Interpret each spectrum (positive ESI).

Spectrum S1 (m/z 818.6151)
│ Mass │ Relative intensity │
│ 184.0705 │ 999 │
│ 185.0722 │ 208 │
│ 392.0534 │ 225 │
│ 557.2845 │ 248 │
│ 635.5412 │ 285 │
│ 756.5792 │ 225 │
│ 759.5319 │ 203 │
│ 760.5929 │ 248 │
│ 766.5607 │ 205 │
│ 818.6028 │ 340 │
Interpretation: No confident formula. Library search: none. Retention time: 7.7 min.

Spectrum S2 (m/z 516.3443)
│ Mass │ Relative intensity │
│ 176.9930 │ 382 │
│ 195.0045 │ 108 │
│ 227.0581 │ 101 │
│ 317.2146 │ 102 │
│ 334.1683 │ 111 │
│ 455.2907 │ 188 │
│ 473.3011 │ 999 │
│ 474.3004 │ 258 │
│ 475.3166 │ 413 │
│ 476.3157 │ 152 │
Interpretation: Precursor loses C3H6 to 474.3004. Ion formula probably C25H52NNaO6P+. This scan alone may not settle the call. Estimated probability 0.75. Retention time: 8.2 min.

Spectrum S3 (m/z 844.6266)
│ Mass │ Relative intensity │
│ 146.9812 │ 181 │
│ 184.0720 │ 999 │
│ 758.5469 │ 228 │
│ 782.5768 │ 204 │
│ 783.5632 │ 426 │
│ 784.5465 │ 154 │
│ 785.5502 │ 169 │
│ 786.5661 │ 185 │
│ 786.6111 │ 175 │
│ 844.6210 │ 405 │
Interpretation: Precursor loses C3H9N to 785.5502. Tentatively the lipid PC O-42:8 (C50H86NO7P, [M+H]+). This scan alone may not settle the call. Estimated probability 0.60. Retention time: 9.1 min.

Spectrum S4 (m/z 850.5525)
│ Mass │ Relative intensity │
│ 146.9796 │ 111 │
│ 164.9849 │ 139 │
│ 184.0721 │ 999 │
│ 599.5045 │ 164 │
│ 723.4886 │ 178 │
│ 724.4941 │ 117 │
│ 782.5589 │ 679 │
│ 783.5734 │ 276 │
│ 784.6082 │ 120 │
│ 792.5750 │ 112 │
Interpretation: No confident formula. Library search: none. Retention time: 9.7 min.

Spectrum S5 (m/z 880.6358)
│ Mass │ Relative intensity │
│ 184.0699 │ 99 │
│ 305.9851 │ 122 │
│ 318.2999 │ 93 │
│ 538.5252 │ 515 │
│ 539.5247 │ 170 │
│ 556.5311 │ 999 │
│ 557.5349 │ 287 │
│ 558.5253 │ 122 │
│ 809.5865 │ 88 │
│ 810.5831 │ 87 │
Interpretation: Precursor loses C12H20O10 to 556.5311. No confident formula. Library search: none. Retention time: 9.8 min.

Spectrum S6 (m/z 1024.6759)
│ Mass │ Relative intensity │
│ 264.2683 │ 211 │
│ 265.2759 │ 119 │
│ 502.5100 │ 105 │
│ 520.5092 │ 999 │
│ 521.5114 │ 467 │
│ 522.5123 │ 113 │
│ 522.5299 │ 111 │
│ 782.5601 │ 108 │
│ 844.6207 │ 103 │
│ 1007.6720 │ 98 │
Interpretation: C52H98NO18+; most likely C52H97NO18 as [M+H]+. No structure assigned. Much of the strong signal is not assigned to this ion. Retention time: 10.1 min.

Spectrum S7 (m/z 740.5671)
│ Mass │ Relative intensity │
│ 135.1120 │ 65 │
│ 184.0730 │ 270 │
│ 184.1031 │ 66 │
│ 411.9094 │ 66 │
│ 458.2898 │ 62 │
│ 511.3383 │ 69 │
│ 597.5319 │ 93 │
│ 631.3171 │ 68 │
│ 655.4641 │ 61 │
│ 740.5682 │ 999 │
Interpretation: Small ions: 135.1120 C5H15N2O2+. No confident formula. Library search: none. Retention time: 10.3 min.

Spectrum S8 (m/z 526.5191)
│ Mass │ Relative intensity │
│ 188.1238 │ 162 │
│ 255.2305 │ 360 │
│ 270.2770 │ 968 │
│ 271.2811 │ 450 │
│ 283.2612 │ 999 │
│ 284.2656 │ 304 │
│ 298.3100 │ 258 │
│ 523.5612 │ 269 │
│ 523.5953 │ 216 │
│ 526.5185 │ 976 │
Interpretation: Ion formula probably C33H68NO3+. Retention time: 10.4 min.

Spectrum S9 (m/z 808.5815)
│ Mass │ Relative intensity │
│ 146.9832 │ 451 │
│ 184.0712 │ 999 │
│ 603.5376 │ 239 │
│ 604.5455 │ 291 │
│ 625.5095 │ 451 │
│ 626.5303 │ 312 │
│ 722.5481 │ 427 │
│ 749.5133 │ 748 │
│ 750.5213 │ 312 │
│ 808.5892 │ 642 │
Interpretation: No confident formula. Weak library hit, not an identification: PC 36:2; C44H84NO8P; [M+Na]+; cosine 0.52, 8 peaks. Retention time: 10.8 min.

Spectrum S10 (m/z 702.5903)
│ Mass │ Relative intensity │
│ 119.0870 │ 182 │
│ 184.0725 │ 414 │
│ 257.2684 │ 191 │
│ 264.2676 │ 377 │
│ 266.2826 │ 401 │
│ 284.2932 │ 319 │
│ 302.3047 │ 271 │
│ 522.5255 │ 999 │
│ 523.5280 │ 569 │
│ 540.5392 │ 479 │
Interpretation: Precursor loses C6H10O5 to 540.5392, C6H12O6 to 522.5255. No confident formula. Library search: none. Retention time: 11.2 min.

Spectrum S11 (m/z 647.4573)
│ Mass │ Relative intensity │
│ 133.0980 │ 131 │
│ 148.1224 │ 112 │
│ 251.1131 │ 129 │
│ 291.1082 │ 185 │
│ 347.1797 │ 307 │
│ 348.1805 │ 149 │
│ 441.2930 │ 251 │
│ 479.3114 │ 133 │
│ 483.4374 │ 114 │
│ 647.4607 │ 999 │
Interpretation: Tentatively Irgafos 168, CC(C)(C)c1ccc(OP(Oc2ccc(C(C)(C)C)cc2C(C)(C)C)Oc2ccc(C(C)(C)C)cc2C(C)(C)C)c(C(C)(C)C)c1 (C42H63O3P, [M+H]+). Retention time: 11.7 min.

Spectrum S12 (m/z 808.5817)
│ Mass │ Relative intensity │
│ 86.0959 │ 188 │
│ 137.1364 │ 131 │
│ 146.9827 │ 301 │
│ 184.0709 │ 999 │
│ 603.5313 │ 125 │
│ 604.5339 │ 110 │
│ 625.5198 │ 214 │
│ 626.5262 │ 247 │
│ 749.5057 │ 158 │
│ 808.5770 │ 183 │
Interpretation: Precursor loses C3H9N to 749.5057. Fragment formulas: 603.5313 C39H71O4+, 86.0959 C5H12N+. Ion formula probably C46H83NO8P+. Retention time: 11.9 min.

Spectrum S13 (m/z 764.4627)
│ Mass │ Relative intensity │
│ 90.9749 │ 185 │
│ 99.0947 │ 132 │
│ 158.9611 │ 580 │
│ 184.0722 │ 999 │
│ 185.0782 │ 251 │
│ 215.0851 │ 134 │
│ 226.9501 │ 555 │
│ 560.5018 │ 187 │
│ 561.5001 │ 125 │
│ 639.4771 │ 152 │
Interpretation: No confident formula. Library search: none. Retention time: 12.5 min.

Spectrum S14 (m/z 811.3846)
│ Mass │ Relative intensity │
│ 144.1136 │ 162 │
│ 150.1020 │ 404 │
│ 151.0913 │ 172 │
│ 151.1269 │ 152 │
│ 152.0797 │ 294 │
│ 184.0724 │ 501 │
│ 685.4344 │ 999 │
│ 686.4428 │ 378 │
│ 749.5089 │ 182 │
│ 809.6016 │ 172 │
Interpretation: Small ions: 150.1020 C8H12N3+. No confident formula. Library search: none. Retention time: 12.6 min.

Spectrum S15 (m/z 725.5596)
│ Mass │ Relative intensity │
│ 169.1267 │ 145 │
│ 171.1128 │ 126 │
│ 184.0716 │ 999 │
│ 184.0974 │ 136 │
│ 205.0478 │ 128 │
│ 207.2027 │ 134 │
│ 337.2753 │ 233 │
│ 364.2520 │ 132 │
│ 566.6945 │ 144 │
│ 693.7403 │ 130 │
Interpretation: Ion formula probably C41H78N2O6P+. Retention time: 13.3 min.

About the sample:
Sample origin: Homo sapiens
Acquired on: maXis
Method: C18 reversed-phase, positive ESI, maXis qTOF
Material: sputum
Project: Cross Sectional CF Sputum Samples
Accession: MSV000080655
